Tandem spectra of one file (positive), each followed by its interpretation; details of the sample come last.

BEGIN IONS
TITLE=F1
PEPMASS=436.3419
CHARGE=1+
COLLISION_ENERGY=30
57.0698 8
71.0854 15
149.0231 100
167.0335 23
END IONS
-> Likely formula C26H42O4 ([M+NH4]+, ion C26H46NO4+). Class: Benzene and substituted derivatives. Elutes at 22.2 min.
Structure candidates for C26H42O4 [M+NH4]+, most likely first: 0.11 Dinonyl phthalate, CCCCCCCCCOC(=O)c1ccccc1C(=O)OCCCCCCCCC | 0.05 Octyl decyl phthalate, CCCCCCCCCCOC(=O)c1ccccc1C(=O)OCCCCCCCC | 0.04 1-O-heptyl 2-O-undecyl benzene-1,2-dicarboxylate, CCCCCCCCCCCOC(=O)c1ccccc1C(=O)OCCCCCCC | 0.03 bis(2-ethylheptyl) benzene-1,2-dicarboxylate, CCCCCC(CC)COC(=O)c1ccccc1C(=O)OCC(CC)CCCCC | 0.77 none of these
Fragment ions: 167.0335 C8H7O4+ | 149.0231 C8H5O3+ | 71.0854 C5H11+ | 57.0698 C4H9+

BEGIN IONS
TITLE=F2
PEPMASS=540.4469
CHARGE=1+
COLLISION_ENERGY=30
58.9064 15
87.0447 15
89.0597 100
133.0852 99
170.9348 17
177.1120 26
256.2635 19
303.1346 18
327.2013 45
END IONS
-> [M+NH4]+ of C28H58O8; a weak lead is CCCCCCCCCCCCCCOCCOCCOCCOCCOCCOCCOCCO or something close to it. Class: Organooxygen compounds. Elutes at 22.2 min.
Structure candidates for C28H58O8 [M+NH4]+, most likely first: 0.59 CCCCCCCCCCCCCCOCCOCCOCCOCCOCCOCCOCCO | 0.41 none of these
Fragment ions: 327.2013 C14H31O8+ | 256.2635 C16H34NO+ | 87.0447 C4H7O2+

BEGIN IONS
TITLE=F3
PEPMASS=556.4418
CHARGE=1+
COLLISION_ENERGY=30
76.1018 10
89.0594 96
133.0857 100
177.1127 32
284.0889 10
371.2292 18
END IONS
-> Likely Octaethylene glycol monododecyl ether, CCCCCCCCCCCCOCCOCCOCCOCCOCCOCCOCCOCCO or a close isomer (C28H58O9, [M+NH4]+). Class: Organooxygen compounds. Elutes at 22.2 min.
Structure candidates for C28H58O9 [M+NH4]+, most likely first: 0.75 Octaethylene glycol monododecyl ether, CCCCCCCCCCCCOCCOCCOCCOCCOCCOCCOCCOCCO | 0.25 none of these
Fragment ions: 177.1127 C8H17O4+ | 133.0857 C6H13O3+ | 89.0594 C4H9O2+

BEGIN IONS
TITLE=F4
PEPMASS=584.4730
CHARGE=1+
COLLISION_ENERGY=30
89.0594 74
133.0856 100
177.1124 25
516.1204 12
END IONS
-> [M+NH4]+ of C30H62O9; a weak lead is CCCCCCCCCCCCCCOCCOCCOCCOCCOCCOCCOCCOCCO or something close to it. Class: Organooxygen compounds. Elutes at 22.2 min.
Structure candidates for C30H62O9 [M+NH4]+, most likely first: 0.60 CCCCCCCCCCCCCCOCCOCCOCCOCCOCCOCCOCCOCCO | 0.40 none of these
Fragment ions: 177.1124 C8H17O4+ | 133.0856 C6H13O3+ | 89.0594 C4H9O2+

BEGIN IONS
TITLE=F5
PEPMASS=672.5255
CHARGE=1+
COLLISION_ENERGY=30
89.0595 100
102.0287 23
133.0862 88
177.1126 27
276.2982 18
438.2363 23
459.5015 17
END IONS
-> [M+NH4]+ of C34H70O11; a weak lead is CCCCCCCCCCCCCCOCCOCCOCCOCCOCCOCCOCCOCCOCCOCCO or something close to it. Class: Organooxygen compounds. Elutes at 22.2 min.
Structure candidates for C34H70O11 [M+NH4]+, most likely first: 0.66 CCCCCCCCCCCCCCOCCOCCOCCOCCOCCOCCOCCOCCOCCOCCO | 0.34 none of these
Fragment ions: 177.1126 C8H17O4+ | 133.0862 C6H13O3+ | 89.0595 C4H9O2+

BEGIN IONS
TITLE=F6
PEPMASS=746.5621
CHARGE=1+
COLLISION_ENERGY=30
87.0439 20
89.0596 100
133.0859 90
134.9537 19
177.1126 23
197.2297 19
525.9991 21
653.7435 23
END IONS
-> Likely formula C37H76O13 ([M+NH4]+, ion C37H80NO13+). Elutes at 22.2 min.
Structure candidates for C37H76O13 [M+NH4]+, most likely first: 0.46 CCCCCCCCCCCCCOCCOCCOCCOCCOCCOCCOCCOCCOCCOCCOCCOCCO | 0.04 CC(C)CCCCCCCCCCOCCOCCOCCOCCOCCOCCOCCOCCOCCOCCOCCOCCO | 0.50 none of these
Fragment ions: 177.1126 C8H17O4+ | 133.0859 C6H13O3+ | 89.0596 C4H9O2+ | 87.0439 C4H7O2+

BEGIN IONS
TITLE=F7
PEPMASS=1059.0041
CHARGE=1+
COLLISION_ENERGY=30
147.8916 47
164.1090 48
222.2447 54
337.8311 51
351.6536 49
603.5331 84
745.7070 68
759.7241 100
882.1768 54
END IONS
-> Tentative composition C68H132NO6+. Much of the strong signal is not assigned to this ion. Elutes at 22.2 min.

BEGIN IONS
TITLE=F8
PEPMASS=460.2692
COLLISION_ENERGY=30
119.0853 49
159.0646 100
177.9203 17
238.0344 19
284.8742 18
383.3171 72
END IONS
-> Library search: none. Formula: undetermined. Low-mass fragments fit 159.0646 C7H11O4+, 119.0853 C9H11+. The spectrum may be mixed. Elutes at 22.2 min.

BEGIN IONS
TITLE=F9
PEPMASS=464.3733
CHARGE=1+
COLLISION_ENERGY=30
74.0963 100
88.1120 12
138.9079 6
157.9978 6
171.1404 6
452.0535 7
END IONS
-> Tentative composition C28H50NO4+. Elutes at 22.2 min.
Fragment ions: 88.1120 C5H14N+ | 74.0963 C4H12N+

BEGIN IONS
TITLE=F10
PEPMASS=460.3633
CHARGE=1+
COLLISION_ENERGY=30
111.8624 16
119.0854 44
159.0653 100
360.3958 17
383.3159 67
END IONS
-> Tentative composition C25H50NO6+. Elutes at 22.2 min.
Fragment ions: 383.3159 C23H43O4+ | 159.0653 C7H11O4+ | 119.0854 C9H11+

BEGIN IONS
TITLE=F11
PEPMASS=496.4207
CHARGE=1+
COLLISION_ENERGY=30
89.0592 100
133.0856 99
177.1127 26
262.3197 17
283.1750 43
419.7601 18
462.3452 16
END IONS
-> Likely formula C26H54O7 ([M+NH4]+, ion C26H58NO7+). Elutes at 22.2 min.
Structure candidates for C26H54O7 [M+NH4]+, most likely first: 0.30 3,6,9,12,15,18-Hexaoxadotriacontan-1-ol, CCCCCCCCCCCCCCOCCOCCOCCOCCOCCOCCO | 0.07 CCCCCCCCCCCCC(C)OCCOCCOCCOCCOCCOCCO (in silico) | 0.63 none of these
Fragment ions: 283.1750 C12H27O7+

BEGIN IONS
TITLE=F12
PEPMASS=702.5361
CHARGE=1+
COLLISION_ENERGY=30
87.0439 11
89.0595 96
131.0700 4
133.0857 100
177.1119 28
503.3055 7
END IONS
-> Tentative composition C35H76NO12+. Elutes at 22.2 min.
Structure candidates for C35H72O12 [M+NH4]+, most likely first: 0.41 CCCCCCCCCCCCCOCCOCCOCCOCCOCCOCCOCCOCCOCCOCCOCCO | 0.59 none of these
Fragment ions: 503.3055 C22H47O12+ | 177.1119 C8H17O4+ | 133.0857 C6H13O3+ | 131.0700 C6H11O3+ | 89.0595 C4H9O2+ | 87.0439 C4H7O2+

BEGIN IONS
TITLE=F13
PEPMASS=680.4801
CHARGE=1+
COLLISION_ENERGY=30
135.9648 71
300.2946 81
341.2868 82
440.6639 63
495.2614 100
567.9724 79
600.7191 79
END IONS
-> Tentative composition C42H67NO4P+. A better scan would help confirm this. Much of the strong signal is not assigned to this ion. Elutes at 22.2 min.

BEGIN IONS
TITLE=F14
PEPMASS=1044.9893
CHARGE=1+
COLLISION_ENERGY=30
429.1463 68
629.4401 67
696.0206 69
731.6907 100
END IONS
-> Tentative composition C67H130NO6+. Elutes at 22.3 min.

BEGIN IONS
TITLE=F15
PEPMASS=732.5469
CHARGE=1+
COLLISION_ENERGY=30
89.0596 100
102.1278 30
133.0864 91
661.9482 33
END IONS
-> Tentative composition C36H78NO13+. Elutes at 22.3 min.
Fragment ions: 133.0864 C6H13O3+ | 89.0596 C4H9O2+

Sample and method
Organism: Caenorhabditis elegans
MS platform: Thermo Orbitrap ID-X Tribrid
Study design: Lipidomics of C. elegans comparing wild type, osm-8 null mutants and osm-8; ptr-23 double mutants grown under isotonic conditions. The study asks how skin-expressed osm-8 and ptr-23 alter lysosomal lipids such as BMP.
Sample metadata: method: positive mode lipidomics, C18; material: whole worms (day 1 adults); medium: NGM plates with OP50, 51 mM NaCl; genotype: osm-8(dr170) mutant; time: day 1 adult
Title: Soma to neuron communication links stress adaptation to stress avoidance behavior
